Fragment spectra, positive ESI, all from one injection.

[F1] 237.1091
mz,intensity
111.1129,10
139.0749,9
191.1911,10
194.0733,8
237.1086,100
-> Ion formula probably C11H18NaO4+. This scan alone may not settle the call. Retention time: 3.8 min.

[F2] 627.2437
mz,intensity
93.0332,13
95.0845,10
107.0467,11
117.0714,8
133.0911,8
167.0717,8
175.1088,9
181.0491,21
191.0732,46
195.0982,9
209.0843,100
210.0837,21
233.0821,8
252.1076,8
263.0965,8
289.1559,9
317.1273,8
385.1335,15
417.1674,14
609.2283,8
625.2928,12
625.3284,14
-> Ion formula probably C33H39O12+. This scan alone may not settle the call. Some main peaks are unassigned, so the spectrum may be mixed. Retention time: 3.8 min.

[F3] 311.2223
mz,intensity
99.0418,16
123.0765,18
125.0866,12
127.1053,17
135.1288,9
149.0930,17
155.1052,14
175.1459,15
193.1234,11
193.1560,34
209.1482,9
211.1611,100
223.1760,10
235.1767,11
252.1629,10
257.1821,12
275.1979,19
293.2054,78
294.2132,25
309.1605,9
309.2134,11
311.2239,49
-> Ion formula C18H31O4+; adduct and structure open. This scan alone may not settle the call. Some main peaks are unassigned, so the spectrum may be mixed. Retention time: 3.8 min.

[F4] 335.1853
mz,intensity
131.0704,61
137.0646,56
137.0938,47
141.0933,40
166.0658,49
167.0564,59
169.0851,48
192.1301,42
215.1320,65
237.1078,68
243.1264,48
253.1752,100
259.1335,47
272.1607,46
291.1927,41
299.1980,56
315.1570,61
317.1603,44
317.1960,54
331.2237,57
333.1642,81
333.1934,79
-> Ion formula probably C17H28NaO5+. This scan alone may not settle the call. Retention time: 3.8 min.

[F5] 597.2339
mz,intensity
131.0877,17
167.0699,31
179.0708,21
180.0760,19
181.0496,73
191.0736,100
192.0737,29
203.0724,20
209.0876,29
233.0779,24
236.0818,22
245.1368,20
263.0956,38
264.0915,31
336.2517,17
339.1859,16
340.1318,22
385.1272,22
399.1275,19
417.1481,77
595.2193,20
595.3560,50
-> Ion formula probably C32H37O11+. This scan alone may not settle the call. Retention time: 3.8 min.

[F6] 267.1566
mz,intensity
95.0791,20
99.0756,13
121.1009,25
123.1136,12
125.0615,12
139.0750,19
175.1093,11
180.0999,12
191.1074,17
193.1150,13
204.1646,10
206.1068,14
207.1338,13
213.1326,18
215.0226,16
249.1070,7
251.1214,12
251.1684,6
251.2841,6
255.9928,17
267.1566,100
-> Ion formula probably C15H23O4+. This scan alone may not settle the call. Some main peaks are unassigned, so the spectrum may be mixed. Retention time: 3.8 min.

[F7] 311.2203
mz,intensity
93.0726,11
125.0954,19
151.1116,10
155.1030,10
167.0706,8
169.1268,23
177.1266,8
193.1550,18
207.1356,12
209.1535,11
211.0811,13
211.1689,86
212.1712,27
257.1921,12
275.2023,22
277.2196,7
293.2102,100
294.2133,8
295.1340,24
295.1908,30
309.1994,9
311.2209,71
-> Ion formula probably C18H31O4+. Retention time: 3.9 min.
Peak formulas, by exact mass: 311.2209: precursor; 295.1908: C17H27O4+; 293.2102: C18H29O3+; 275.2023: C18H27O2+; 211.1689: C13H23O2+; 209.1535: C13H21O2+; 177.1266: C12H17O+; 167.0706: C9H11O3+; 151.1116: C10H15O+; 125.0954: C8H13O+

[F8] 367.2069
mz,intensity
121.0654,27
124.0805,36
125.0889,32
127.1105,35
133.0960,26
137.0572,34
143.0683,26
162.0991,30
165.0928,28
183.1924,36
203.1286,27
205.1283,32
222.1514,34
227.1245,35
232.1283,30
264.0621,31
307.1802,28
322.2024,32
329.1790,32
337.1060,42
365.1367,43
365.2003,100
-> Ion formula probably C18H32NaO6+. This scan alone may not settle the call. Some main peaks are unassigned, so the spectrum may be mixed. Retention time: 3.9 min.

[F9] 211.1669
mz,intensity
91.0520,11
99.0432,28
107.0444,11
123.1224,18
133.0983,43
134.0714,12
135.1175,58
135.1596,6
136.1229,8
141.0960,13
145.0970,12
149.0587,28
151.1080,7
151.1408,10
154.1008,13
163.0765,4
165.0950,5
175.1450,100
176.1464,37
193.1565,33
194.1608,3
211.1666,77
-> Mass differences fit H2O to 193.1565, 2 H2O to 175.1450. Low-mass fragments fit 135.1175 C10H15+. No formula scored well. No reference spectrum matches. Retention time: 3.9 min.

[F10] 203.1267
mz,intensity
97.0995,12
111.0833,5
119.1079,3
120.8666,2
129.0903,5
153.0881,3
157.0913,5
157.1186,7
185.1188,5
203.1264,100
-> Ion formula C10H19O4+; adduct and structure open. This scan alone may not settle the call. Retention time: 3.9 min.

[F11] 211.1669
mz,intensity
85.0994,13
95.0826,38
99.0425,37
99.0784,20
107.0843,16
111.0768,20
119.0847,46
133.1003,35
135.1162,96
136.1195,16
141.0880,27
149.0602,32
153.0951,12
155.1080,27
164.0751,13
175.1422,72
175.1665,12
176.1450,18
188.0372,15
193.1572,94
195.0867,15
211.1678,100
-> Ion formula C13H23O2+; adduct and structure open. This scan alone may not settle the call. Retention time: 3.9 min.

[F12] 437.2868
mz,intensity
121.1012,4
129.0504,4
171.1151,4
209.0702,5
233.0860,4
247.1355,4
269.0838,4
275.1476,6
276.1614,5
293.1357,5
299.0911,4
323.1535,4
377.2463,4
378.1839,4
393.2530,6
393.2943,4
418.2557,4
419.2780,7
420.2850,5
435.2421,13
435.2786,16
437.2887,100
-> Mass differences fit H2O to 419.2780. Low-mass fragments fit 121.1012 C9H13+. No formula scored well. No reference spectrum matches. Retention time: 3.9 min.

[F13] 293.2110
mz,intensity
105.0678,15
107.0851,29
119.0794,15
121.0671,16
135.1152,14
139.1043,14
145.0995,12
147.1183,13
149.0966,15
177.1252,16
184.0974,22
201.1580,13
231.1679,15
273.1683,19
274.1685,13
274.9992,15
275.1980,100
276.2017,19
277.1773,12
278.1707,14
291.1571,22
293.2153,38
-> Ion C18H29O3+, likely [M+H]+ of C18H28O3; structure open. Some main peaks are unassigned, so the spectrum may be mixed. Retention time: 4.0 min.

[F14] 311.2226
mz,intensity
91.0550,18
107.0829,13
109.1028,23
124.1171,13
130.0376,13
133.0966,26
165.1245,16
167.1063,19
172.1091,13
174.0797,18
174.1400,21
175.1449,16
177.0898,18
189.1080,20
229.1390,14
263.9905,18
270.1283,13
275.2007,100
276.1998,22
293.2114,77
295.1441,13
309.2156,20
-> Ion C18H31O4+, likely [M+H]+ of C18H30O4; structure open. Some main peaks are unassigned, so the spectrum may be mixed. Retention time: 4.0 min.

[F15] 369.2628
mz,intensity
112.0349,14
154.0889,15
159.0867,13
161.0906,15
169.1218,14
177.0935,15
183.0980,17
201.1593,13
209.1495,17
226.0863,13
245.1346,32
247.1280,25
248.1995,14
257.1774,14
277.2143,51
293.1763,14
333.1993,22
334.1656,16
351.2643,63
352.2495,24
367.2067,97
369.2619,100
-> Ion formula probably C21H37O5+. Some main peaks are unassigned, so the spectrum may be mixed. Retention time: 4.0 min.

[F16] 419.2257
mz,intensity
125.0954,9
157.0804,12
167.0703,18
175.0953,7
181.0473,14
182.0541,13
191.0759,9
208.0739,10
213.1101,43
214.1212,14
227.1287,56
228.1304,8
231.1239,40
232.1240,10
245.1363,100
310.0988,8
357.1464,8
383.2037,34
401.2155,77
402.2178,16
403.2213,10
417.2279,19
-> Ion formula probably C20H35O9+. Retention time: 4.1 min.
Peak formulas, by exact mass: 401.2155: C20H33O8+; 383.2037: C20H31O7+; 245.1363: C12H21O5+; 231.1239: C11H19O5+; 227.1287: C12H19O4+; 213.1101: C11H17O4+; 175.0953: C8H15O4+; 167.0703: C9H11O3+; 125.0954: C8H13O+

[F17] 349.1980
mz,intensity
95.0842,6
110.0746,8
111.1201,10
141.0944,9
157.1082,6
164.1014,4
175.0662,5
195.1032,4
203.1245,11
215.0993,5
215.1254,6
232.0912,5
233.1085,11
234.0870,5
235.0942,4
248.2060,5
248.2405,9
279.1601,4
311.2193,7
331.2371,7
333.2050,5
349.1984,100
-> Ion formula probably C20H29O5+. This scan alone may not settle the call. Retention time: 4.1 min.

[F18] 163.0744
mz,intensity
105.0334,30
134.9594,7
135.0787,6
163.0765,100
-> Ion formula probably C10H11O2+. May be an in-source fragment. Retention time: 4.1 min.
Peak formulas, by exact mass: 163.0765: precursor; 105.0334: C7H5O+

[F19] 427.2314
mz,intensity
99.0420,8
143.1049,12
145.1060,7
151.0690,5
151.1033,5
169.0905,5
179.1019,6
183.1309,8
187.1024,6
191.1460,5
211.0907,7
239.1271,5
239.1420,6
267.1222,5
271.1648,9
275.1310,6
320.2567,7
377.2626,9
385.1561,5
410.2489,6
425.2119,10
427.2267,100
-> Ion formula probably C20H36NaO8+. Another ion of the same compound would help confirm this. Retention time: 4.1 min.

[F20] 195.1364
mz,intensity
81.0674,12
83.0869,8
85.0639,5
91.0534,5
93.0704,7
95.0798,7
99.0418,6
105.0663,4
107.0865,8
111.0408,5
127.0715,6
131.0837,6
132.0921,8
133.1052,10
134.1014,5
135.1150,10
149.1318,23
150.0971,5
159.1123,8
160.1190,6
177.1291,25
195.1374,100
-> Ion formula C12H19O2+; adduct and structure open. Retention time: 4.2 min.

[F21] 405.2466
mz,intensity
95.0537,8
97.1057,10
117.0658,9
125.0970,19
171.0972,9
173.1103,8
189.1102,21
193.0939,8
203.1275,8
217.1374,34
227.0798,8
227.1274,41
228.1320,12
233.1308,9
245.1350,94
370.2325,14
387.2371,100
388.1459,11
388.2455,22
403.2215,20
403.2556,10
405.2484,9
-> Ion formula C20H37O8+; adduct and structure open. This scan alone may not settle the call. Retention time: 4.2 min.

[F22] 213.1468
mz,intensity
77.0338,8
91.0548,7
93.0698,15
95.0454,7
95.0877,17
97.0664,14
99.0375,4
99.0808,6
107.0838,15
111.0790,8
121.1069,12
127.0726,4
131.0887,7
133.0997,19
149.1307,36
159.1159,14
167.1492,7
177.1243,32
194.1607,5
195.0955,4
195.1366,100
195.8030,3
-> Ion C12H21O3+, likely [M+H]+ of C12H20O3; structure open. This scan alone may not settle the call. Retention time: 4.2 min.
Chance of each structure for C12H20O3 [M+H]+: 5-(6-Methyl-6-hydroxyheptyl)furan-2(5H)-one, CC(C)(O)CCCCCC1C=CC(=O)O1, p=0.28; other, p=0.72
Peak formulas, by exact mass: 195.1366: C12H19O2+; 159.1159: C12H15+; 133.0997: C10H13+; 111.0790: C7H11O+; 99.0808: C6H11O+; 93.0698: C7H9+; 91.0548: C7H7+

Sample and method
Organism or sample type: Homo sapiens
Acquired on: maXis
Preparation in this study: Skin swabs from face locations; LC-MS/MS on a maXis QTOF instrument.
Material: facial skin swab
Time: day 1, 4 hours after first use
Treatment: Colgate facial cleanser
Project: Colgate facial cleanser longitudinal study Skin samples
Tags: Facial cleanser, skin, temporal
Repository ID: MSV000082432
